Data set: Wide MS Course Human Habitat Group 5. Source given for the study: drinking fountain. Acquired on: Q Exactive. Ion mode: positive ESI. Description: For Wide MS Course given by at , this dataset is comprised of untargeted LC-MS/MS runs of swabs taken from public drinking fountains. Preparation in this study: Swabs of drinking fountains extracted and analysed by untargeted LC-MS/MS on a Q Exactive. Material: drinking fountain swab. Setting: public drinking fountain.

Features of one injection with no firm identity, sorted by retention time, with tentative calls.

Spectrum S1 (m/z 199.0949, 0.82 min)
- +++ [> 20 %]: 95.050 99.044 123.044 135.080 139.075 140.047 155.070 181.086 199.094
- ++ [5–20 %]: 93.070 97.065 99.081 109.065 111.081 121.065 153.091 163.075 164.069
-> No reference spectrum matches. No formula scored well. Precursor loses H2O to 181.086. By mass alone: 155.070 C8H11O3+, 123.044 C7H7O2+, 121.065 C8H9O+, 111.081 C7H11O+, 109.065 C7H9O+, 99.081 C6H11O+, 99.044 C5H7O2+, 97.065 C6H9O+, 95.050 C6H7O+, 93.070 C7H9+.

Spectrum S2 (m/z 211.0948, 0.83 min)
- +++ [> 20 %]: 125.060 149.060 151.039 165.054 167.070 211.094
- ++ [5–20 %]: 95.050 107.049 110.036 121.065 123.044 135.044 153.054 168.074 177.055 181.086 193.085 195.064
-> Ion formula probably C9H16NaO4+. The call may need more than this one scan.

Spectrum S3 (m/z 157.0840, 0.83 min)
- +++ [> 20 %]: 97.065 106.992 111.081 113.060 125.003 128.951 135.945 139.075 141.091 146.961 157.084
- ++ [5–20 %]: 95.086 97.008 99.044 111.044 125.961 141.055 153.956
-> Ion formula probably C6H14NaO3+. The call may need more than this one scan.

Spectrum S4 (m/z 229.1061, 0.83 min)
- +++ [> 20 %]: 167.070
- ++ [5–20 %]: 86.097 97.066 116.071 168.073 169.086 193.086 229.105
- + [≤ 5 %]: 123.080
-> C11H17O5+; most likely C11H16O5 as [M+H]+. No structure assigned. Estimated probability 0.84.
Peak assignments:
167.070 = C9H11O3+ loss of C2H6O2
169.086 = C9H13O3+ loss of C2H4O2
193.086 = C11H13O3+ loss of 2 H2O
229.105 = C11H17O5+ (precursor)

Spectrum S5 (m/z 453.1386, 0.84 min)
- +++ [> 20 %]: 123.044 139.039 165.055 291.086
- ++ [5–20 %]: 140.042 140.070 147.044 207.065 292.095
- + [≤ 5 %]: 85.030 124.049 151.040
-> Tentatively Catechin 7-O-glucopyranoside, OCC1OC(Oc2cc(O)c3c(c2)OC(c2ccc(O)c(O)c2)C(O)C3)C(O)C(O)C1O or a related isomer (C21H24O11, [M+H]+). Class: Flavonoids. Estimated probability 0.50.
Peak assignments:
123.044 = C7H7O2+
139.039 = C7H7O3+
147.044 = C9H7O2+
165.055 = C9H9O3+
207.065 = C11H11O4+
291.086 = C15H15O6+
Possible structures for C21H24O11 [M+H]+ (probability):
50% Catechin 7-O-glucopyranoside, OCC1OC(Oc2cc(O)c3c(c2)OC(c2ccc(O)c(O)c2)C(O)C3)C(O)C(O)C1O
17% Catechin-5-O-glucoside, OCC1OC(Oc2cc(O)cc3c2CC(O)C(c2ccc(O)c(O)c2)O3)C(O)C(O)C1O
7% Catechin 4'-O-glucopyranoside, OCC1OC(Oc2ccc(C3Oc4cc(O)cc(O)c4CC3O)cc2O)C(O)C(O)C1O
5% Catechin 3'-glucoside, OCC1OC(Oc2cc(C3Oc4cc(O)cc(O)c4CC3O)ccc2O)C(O)C(O)C1O
21% none of these

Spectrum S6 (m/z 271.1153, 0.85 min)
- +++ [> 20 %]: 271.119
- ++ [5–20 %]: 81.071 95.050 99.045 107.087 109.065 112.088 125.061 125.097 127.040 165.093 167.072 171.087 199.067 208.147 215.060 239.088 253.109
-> Likely inorganic or metal-containing ion. A better scan would help confirm this. Estimated probability 0.78.

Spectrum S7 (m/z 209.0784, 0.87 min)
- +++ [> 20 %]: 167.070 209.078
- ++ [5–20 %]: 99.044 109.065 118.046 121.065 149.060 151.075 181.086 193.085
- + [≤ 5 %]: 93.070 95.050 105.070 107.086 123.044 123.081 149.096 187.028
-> C9H14NaO4+; most likely C9H14O4 as [M+Na]+. No structure assigned. This ion alone may not settle the call. Estimated probability 0.84.
Peak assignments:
93.070 = C7H9+
95.050 = C6H7O+
99.044 = C5H7O2+
105.070 = C8H9+
107.086 = C8H11+
109.065 = C7H9O+
121.065 = C8H9O+ loss of CH5NaO3
123.044 = C7H7O2+ loss of C2H7NaO2
149.060 = C9H9O2+ loss of H5NaO2
151.075 = C9H11O2+ loss of H3NaO2
167.070 = C9H11O3+ loss of H3NaO
209.078 = C9H14NaO4+ (precursor)

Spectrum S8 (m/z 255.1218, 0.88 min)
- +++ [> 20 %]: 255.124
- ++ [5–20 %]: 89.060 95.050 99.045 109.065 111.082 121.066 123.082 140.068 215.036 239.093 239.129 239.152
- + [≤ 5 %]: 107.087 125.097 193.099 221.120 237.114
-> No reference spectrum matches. No formula scored well. Precursor loses C6H10O4 to 109.065. By mass alone: 109.065 C7H9O+, 99.045 C5H7O2+, 95.050 C6H7O+, 89.060 C4H9O2+. Commonly read as 89.060 (polyethylene glycol unit), though other structures fit.

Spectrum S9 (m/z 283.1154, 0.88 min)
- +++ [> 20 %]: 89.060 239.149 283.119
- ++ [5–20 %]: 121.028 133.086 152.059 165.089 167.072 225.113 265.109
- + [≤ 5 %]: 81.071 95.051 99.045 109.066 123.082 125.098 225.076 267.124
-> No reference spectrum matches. No formula scored well. By mass alone: 89.060 C4H9O2+. Commonly read as 89.060 (polyethylene glycol unit), though other structures fit.

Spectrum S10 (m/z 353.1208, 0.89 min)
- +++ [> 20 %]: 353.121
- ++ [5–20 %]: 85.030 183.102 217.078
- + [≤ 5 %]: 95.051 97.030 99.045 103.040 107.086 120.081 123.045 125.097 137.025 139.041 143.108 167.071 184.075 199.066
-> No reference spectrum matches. No formula scored well. By mass alone: 120.081 C8H10N+, 107.086 C8H11+. Commonly read as 120.081 (phenylalanine immonium), though other structures fit.

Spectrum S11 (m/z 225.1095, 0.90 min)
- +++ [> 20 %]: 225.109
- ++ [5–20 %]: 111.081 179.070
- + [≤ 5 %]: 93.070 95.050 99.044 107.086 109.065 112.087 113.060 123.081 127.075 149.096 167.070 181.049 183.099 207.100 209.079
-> Ion formula probably C10H18NaO4+. A better scan would help confirm this. Estimated probability 0.84.
Peak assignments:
93.070 = C7H9+
95.050 = C6H7O+
99.044 = C5H7O2+
107.086 = C8H11+
109.065 = C7H9O+
111.081 = C7H11O+
113.060 = C6H9O2+
127.075 = C7H11O2+ loss of C3H7NaO2
183.099 = C8H16NaO3+ loss of C2H2O
207.100 = C10H16NaO3+ loss of H2O
209.079 = C9H14NaO4+ loss of CH4
225.109 = C10H18NaO4+ (precursor)
Possible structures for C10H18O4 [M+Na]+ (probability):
11% Sebacic acid, O=C(O)CCCCCCCCC(=O)O
89% none of these

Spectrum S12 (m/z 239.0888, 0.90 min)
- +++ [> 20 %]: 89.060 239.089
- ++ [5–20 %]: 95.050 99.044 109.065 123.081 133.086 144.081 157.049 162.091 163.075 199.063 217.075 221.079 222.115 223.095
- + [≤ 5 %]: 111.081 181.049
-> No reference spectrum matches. Candidate ion formulas, none certain: C10H16NaO5+ (73% of fragment height). Precursor loses H2O to 221.079. By mass alone: 144.081 C10H10N+, 111.081 C7H11O+, 109.065 C7H9O+, 99.044 C5H7O2+, 95.050 C6H7O+, 89.060 C4H9O2+. Commonly read as 89.060 (polyethylene glycol unit), though other structures fit.

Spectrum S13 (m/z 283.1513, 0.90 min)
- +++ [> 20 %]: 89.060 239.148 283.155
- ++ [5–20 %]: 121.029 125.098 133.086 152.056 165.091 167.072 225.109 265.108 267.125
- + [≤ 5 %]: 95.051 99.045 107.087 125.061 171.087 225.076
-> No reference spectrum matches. No formula scored well. By mass alone: 171.087 C6H11N4O2+, 89.060 C4H9O2+. Commonly read as 89.060 (polyethylene glycol unit), though other structures fit.

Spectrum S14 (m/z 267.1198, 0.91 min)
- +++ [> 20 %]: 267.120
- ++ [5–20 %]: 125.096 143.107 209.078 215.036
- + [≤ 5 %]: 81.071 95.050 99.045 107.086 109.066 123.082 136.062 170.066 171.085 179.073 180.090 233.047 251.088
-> Ion formula probably C12H20NaO5+. A better scan would help confirm this.

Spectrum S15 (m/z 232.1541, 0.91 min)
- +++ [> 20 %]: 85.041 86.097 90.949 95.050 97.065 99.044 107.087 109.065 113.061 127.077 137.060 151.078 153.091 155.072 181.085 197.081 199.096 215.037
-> Ion formula probably C11H22NO4+. Some main peaks are unassigned, so the spectrum may be mixed.
